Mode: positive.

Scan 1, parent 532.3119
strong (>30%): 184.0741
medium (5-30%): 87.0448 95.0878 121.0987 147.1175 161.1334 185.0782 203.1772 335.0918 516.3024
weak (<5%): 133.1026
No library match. Formula: undetermined. Fragments with one fitting formula: 161.1334 C12H17+, 147.1175 C11H15+, 87.0448 C4H7O2+. Elutes at 5.4 min.

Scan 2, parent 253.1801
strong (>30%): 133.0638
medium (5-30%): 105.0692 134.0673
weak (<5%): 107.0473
Ion C15H25O3+, likely [M+H]+ of C15H24O3; structure open. Confidence 0.74. Elutes at 5.4 min.
Peak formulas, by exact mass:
  m/z 105.0692 C8H9+
  m/z 133.0638 C9H9O+

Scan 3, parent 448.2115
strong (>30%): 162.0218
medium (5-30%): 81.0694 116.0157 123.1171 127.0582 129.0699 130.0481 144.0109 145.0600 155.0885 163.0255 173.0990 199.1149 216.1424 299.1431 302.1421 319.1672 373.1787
Ion C19H34N3O7S+, likely [M+H]+ of C19H33N3O7S; structure open. Class: Carboxylic acids and derivatives. Confidence 0.97. Elutes at 4.0 min.
Possible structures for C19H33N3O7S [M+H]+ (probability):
  CCCCCCC(CC=O)SCC(NC(=O)CCC(N)C(=O)O)C(=O)NCC(=O)O: 0.30
  other: 0.70
Peak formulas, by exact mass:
  m/z 81.0694 C6H9+
  m/z 116.0157 C4H6NOS+
  m/z 123.1171 C9H15+
  m/z 127.0582 C7H11S+
  m/z 129.0699 C10H9+
  m/z 144.0109 C5H6NO2S+
  m/z 145.0600 C5H9N2O3+
  m/z 155.0885 C9H15S+
  m/z 162.0218 C5H8NO3S+
  m/z 173.0990 C9H17OS+
  m/z 199.1149 C11H19OS+
  m/z 216.1424 C11H22NOS+
  m/z 299.1431 C14H23N2O3S+
  m/z 302.1421 C14H24NO4S+
  m/z 319.1672 C14H27N2O4S+
  m/z 373.1787 C17H29N2O5S+ loss of C2H5NO2

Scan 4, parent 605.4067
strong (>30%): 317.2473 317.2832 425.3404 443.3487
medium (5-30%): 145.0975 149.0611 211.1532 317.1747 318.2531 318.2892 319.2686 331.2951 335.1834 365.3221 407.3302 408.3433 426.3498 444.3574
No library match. Formula: undetermined. Losses from the precursor: C6H12O6 to 425.3404. Elutes at 7.7 min.

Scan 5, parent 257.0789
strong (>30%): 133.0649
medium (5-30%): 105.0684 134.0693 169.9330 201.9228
Tentatively 1'-Acetoxychavicol acetate, C=CC(OC(C)=O)c1ccc(OC(C)=O)cc1 or a related isomer (C13H14O4, [M+Na]+). Confidence 0.50. Elutes at 13.8 min.
Possible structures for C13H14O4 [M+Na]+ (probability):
  1'-Acetoxychavicol acetate, C=CC(OC(C)=O)c1ccc(OC(C)=O)cc1: 0.37
  4-hydroxy cinnamyl alcohol diacetate, CC(=O)OCC=Cc1ccc(OC(C)=O)cc1: 0.05
  other: 0.58
Peak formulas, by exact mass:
  m/z 133.0649 C9H9O+

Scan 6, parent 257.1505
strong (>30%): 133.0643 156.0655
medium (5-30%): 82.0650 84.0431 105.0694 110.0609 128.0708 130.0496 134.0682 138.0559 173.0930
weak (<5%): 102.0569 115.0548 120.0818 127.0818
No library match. Formula candidates: C12H21N2O4+ 0.60. Top candidate: [M+H]+ of C12H20N2O4. Under C12H21N2O4+: peaks explained: 173.0930 C7H13N2O3+, 156.0655 C7H10NO3+, 138.0559 C7H8NO2+, 133.0643 C9H9O+, 130.0496 C5H8NO3+, 128.0708 C6H10NO2+, 115.0548 C9H7+, 110.0609 C6H8NO+, 105.0694 C8H9+, 82.0650 C5H8N+. Elutes at 0.6 min.

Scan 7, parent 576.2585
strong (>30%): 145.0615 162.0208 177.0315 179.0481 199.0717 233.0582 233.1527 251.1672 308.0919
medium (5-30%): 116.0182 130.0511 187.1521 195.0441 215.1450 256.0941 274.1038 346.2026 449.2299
Ion C25H42N3O10S+, likely [M+H]+ of C25H41N3O10S; structure open. Confidence 0.80. Elutes at 4.3 min.
Peak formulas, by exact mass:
  m/z 145.0615 C5H9N2O3+
  m/z 187.1521 C11H23S+
  m/z 199.0717 C8H11N2O4+
  m/z 233.0582 C8H13N2O4S+
  m/z 233.1527 C15H21O2+
  m/z 251.1672 C12H27O3S+
  m/z 274.1038 C10H16N3O6+

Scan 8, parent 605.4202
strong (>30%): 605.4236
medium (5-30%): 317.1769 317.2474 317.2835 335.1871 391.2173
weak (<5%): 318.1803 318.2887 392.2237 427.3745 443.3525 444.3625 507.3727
Tentative composition C30H62NaO10+. This ion alone may not settle the call. Elutes at 7.7 min.

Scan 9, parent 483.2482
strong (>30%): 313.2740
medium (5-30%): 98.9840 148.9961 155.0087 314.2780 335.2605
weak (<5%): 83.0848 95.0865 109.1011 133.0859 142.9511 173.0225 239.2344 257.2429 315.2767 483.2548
Ion C23H41NaO7P+, likely [M+Na]+ of C23H41O7P; structure open. Class: Glycerophospholipids. Confidence 0.82. Elutes at 7.1 min.
Possible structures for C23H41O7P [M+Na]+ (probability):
  CCC=CCC=CCC=CCCCCCCCC(=O)OCC(O)COP(=O)(O)OCC: 0.49
  other: 0.51
Peak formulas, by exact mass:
  m/z 313.2740 C19H37O3+

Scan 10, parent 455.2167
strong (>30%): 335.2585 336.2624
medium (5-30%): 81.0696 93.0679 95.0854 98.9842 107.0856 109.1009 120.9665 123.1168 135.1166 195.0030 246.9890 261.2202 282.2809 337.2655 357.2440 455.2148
The ion is C21H37NaO7P+. Elutes at 6.7 min.

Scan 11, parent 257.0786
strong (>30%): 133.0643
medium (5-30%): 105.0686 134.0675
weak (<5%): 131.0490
Tentatively 1'-Acetoxychavicol acetate, C=CC(OC(C)=O)c1ccc(OC(C)=O)cc1 or a related isomer (C13H14O4, [M+Na]+). Confidence 0.50. Elutes at 1.7 min.
Possible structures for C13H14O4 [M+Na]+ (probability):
  1'-Acetoxychavicol acetate, C=CC(OC(C)=O)c1ccc(OC(C)=O)cc1: 0.37
  4-hydroxy cinnamyl alcohol diacetate, CC(=O)OCC=Cc1ccc(OC(C)=O)cc1: 0.05
  other: 0.58
Peak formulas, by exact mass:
  m/z 133.0643 C9H9O+

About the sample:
Source given for the study: food metagenome
Acquired on: maXis
Setting: solid material, frozen
Material: Cucumber_raw
Method: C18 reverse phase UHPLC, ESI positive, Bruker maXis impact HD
Food category: food_source_plant
Extract: ethanol-water (19:1)
Study: GFOP - Food - Beverage - Data set 1
